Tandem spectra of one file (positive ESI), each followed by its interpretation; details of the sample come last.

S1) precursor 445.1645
strong (>30%): 123.0439 [C7H7O2+] 131.0490 [C9H7O+] 149.0597 [C9H9O2+] 161.0597 [C10H9O2+] 163.0754 [C10H11O2+]
medium (5-30%): 103.0539 [C8H7+] 137.0597 [C8H9O2+] 145.0647 [C10H9O+] 147.0440 [C9H7O2+] 173.0600 [C11H9O2+] 187.0755 [C12H11O2+] 199.0754 [C13H11O2+] 255.0659 269.0814 [C16H13O4+ loss of C11H12O2]
weak (<5%): 133.0647 160.0518 175.0756 [C11H11O2+] 251.0709 [C16H11O3+ loss of C11H14O3] 263.0707 281.0815 [C17H13O4+ loss of C10H12O2] 291.1028 295.0974 296.1051
Result: C27H25O6+; most likely C27H24O6 as [M+H]+. No structure assigned. Estimated probability 0.83. Retention time: 507 s.

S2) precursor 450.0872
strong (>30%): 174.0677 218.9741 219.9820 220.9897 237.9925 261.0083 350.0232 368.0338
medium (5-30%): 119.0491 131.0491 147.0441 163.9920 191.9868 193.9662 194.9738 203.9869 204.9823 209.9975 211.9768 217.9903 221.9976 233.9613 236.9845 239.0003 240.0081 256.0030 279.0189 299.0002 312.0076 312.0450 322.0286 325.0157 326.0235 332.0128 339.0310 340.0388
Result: Reads as metal adduct ion. Estimated probability 0.56. Retention time: 508 s.

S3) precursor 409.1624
strong (>30%): 189.0522 [C9H10NaO3+] 215.0680 [C11H12NaO3+ loss of C11H14O3] 409.1634 [precursor]
medium (5-30%): 147.0437 [C9H7O2+] 169.0259 [C9H6NaO2+] 174.0678 191.9870 194.9738 203.9866 218.9744 219.9821 220.9897 221.9980 237.9928 239.0002 240.0087 261.0091 263.0320 [C14H8NaO4+ loss of C8H18O2] 325.0164 350.0250 364.1275 [C20H21NaO5+•]
weak (<5%): 119.0486 184.0502 235.9762 322.0300
Result: C22H26NaO6+; most likely C22H26O6 as [M+Na]+. No structure assigned. Estimated probability 0.78. Retention time: 508 s.

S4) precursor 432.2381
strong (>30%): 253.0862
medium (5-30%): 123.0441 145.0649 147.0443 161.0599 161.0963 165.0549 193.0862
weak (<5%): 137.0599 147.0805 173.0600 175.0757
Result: Best ion formula, uncertain: C24H34NO6+. Some main peaks are unassigned, so the spectrum may be mixed. Retention time: 510 s.

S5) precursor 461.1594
strong (>30%): 123.0440 [C7H7O2+] 131.0491 [C9H7O+] 149.0597 [C9H9O2+] 161.0598 [C10H9O2+] 255.0657 [C15H11O4+]
medium (5-30%): 103.0540 [C8H7+] 119.0491 [C8H7O+] 133.0649 [C9H9O+] 137.0599 [C8H9O2+] 145.0650 [C10H9O+] 147.0441 [C9H7O2+] 163.0755 [C10H11O2+] 169.0650 [C12H9O+] 173.0597 [C11H9O2+] 175.0758 [C11H11O2+] 177.0549 [C10H9O3+] 187.0759 [C12H11O2+] 197.0594 [C13H9O2+] 199.0754 [C13H11O2+] 209.0596 [C14H9O2+] 215.0705 [C13H11O3+] 217.0862 [C13H13O3+] 221.0968 [C16H13O+] 225.0550 [C14H9O3+] 225.0910 [C15H13O2+] 227.0712 229.0863 [C14H13O3+] 235.0763 237.0551 [C15H9O3+] 239.1069 [C16H15O2+] 243.0659 249.0921 254.0576 [C15H10O4+•] 256.0729 [C15H12O4+•] 267.1030 295.0970 [C18H15O4+ loss of C9H10O3]
Result: Best ion formula, uncertain: C27H25O7+. Estimated probability 0.63. Retention time: 512 s.

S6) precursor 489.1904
strong (>30%): 123.0440 [C7H7O2+] 173.0600 [C11H9O2+] 295.0967 [C18H15O4+ loss of C11H14O3]
medium (5-30%): 131.0493 [C9H7O+] 137.0593 [C8H9O2+] 147.0444 [C9H7O2+] 149.0599 [C9H9O2+] 161.0596 [C10H9O2+] 163.0756 [C10H11O2+] 165.0547 [C9H9O3+] 175.0751 [C11H11O2+] 185.0602 [C12H9O2+] 187.0761 [C12H11O2+] 211.0755 [C14H11O2+] 239.1065 [C16H15O2+] 241.1232 249.0905 [C17H13O2+] 251.0712 263.1063 [C18H15O2+] 267.0660 269.0824 277.0862 [C18H13O3+] 281.0804 [C17H13O4+] 291.1031 293.0816 296.1053 297.1124 [C18H17O4+ loss of C11H12O3] 309.1121 [C19H17O4+ loss of C10H12O3] 337.1433 [C21H21O4+ loss of C8H8O3] 339.1601
weak (<5%): 199.0758 [C13H11O2+] 223.0751 [C15H11O2+] 251.1053 263.0732 265.0875 279.1010 [C18H15O3+]
Result: Best ion formula, uncertain: C29H29O7+. A better scan would help confirm this. Estimated probability 0.73. Retention time: 513 s.

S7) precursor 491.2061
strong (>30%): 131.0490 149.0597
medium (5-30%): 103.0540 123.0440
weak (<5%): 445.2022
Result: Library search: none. Tentative formulas, best first: C29H31O7+ (95% of fragment height). If C29H31O7+: fragments: 149.0597 C9H9O2+, 131.0490 C9H7O+, 123.0440 C7H7O2+, 103.0540 C8H7+. Retention time: 514 s.

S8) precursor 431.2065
strong (>30%): 167.0704 [C9H11O3+]
medium (5-30%): 97.0645 [C6H9O+] 123.0439 [C7H7O2+] 139.0390 [C7H7O3+] 149.0601 [C9H9O2+] 161.0602 [C10H9O2+] 187.0752 [C12H11O2+] 219.0810 [C16H11O+] 235.0762 237.0911 [C16H13O2+ loss of C8H18O5] 245.0452 247.0755 263.0706 265.0864 273.0769 297.1117 [C18H17O4+ loss of C6H14O3]
weak (<5%): 121.0646 [C8H9O+] 147.0450 163.0755 [C10H11O2+] 175.0755 [C11H11O2+] 207.0817 225.0914 [C15H13O2+] 253.0877 265.0526 277.0841
Result: C24H31O7+; most likely C24H30O7 as [M+H]+. No structure assigned. Estimated probability 0.76. Retention time: 516 s.

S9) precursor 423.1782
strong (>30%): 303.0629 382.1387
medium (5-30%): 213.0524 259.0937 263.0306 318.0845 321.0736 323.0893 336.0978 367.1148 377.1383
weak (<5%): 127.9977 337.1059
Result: Best ion formula, uncertain: C23H28NaO6+. Another ion of the same compound would help confirm this. Some main peaks are unassigned, so the spectrum may be mixed. Retention time: 520 s.

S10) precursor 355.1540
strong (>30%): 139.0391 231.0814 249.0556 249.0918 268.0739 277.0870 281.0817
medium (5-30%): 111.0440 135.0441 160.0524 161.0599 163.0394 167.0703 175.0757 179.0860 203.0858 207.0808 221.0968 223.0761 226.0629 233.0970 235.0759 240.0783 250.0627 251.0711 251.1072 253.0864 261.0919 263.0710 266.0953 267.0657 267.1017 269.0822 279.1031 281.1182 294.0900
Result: Ion formula C21H23O5+; adduct and structure open. Retention time: 520 s.

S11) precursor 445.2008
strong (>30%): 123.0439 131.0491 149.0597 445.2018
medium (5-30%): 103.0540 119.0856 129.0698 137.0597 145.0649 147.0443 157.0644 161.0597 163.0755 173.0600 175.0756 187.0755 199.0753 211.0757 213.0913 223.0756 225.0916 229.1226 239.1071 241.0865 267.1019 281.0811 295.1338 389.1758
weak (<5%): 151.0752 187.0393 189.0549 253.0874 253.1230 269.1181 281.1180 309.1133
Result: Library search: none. Formula: undetermined. Low-mass fragments fit 137.0597 C8H9O2+, 129.0698 C10H9+, 123.0439 C7H7O2+, 119.0856 C9H11+, 103.0540 C8H7+. Retention time: 521 s.

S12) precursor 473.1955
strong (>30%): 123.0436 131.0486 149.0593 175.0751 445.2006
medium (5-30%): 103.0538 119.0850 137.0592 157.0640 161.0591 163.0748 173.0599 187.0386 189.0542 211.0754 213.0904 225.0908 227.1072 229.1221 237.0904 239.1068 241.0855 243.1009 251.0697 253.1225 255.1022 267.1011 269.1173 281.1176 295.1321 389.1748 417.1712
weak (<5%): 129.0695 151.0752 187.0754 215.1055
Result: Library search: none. Tentative formulas, best first: C29H29O6+ (97% of fragment height); C21H33N2O8S+ (97% of fragment height). If C29H29O6+: assigned ions: 445.2006 C28H29O5+, 389.1748 C25H25O4+, 295.1321 C19H19O3+, 281.1176 C18H17O3+, 269.1173 C17H17O3+, 267.1011 C17H15O3+, 255.1022 C16H15O3+, 253.1225 C17H17O2+, 251.0697 C16H11O3+, 243.1009 C15H15O3+, 241.0855 C15H13O3+, 239.1068 C16H15O2+, 237.0904 C16H13O2+, 229.1221 C15H17O2+, 227.1072 C15H15O2+, 225.0908 C15H13O2+, 215.1055 C14H15O2+, 213.0904 C14H13O2+, 211.0754 C14H11O2+, 189.0542 C11H9O3+, 187.0754 C12H11O2+, 187.0386 C11H7O3+, 175.0751 C11H11O2+, 173.0599 C11H9O2+, 163.0748 C10H11O2+, 161.0591 C10H9O2+, 157.0640 C11H9O+, 151.0752 C9H11O2+, 149.0593 C9H9O2+, 137.0592 C8H9O2+, 131.0486 C9H7O+, 129.0695 C10H9+, 123.0436 C7H7O2+, 119.0850 C9H11+, 103.0538 C8H7+. Mass differences fit CO to 445.2006. Retention time: 521 s.

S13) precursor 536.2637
strong (>30%): 445.2007
medium (5-30%): 123.0437 [C7H7O2+] 131.0485 [C9H7O+] 149.0592 [C9H9O2+]
weak (<5%): 175.0743 [C11H11O2+] 229.1220 389.1766 417.1684 [C25H22N4NaO+ loss of C5H13NO2]
Result: Best ion formula, uncertain: C30H35N5NaO3+. Estimated probability 0.62. Retention time: 521 s.
Possible structures for C30H35N5O3 [M+Na]+ (probability): CCC(C(C)OCc1ccccc1)n1ncn(-c2ccc(N3CCN(c4ccc(O)cc4)CC3)cc2)c1=O, p=46%; none of these, p=54%

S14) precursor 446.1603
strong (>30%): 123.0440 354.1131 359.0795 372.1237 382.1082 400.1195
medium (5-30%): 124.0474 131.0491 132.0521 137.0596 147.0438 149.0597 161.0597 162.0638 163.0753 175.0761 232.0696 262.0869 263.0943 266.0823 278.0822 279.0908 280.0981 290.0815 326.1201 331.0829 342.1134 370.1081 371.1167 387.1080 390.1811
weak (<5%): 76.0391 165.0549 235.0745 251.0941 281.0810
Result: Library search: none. Formula: undetermined. Low-mass fragments fit 137.0596 C8H9O2+, 123.0440 C7H7O2+. Retention time: 522 s.

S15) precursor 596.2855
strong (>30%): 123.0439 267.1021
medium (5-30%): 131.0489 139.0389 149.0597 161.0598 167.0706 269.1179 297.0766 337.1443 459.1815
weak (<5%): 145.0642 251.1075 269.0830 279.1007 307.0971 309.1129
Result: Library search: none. Formula: undetermined. Low-mass fragments fit 167.0706 C9H11O3+, 139.0389 C7H7O3+, 123.0439 C7H7O2+. Retention time: 522 s.

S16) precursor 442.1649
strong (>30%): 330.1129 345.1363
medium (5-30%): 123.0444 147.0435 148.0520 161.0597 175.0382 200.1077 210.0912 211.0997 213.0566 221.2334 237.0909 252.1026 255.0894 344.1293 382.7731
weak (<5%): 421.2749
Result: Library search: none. Tentative formulas, best first: C19H28N3O7S+ (84% of fragment height). Low-mass fragments fit 123.0444 C7H7O2+. Retention time: 524 s.

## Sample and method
Source: Piper
Acquired on: Orbitrap ID-X
Preparation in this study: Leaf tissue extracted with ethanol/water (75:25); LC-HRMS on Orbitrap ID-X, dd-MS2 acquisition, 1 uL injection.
Material: leaf
Extract: ethanol/water 75:25
Method: LC-HRMS Orbitrap ID-X, dd-MS2, 1 uL injection
Dataset: Piper Plants LC-HRMS Screening
Tags: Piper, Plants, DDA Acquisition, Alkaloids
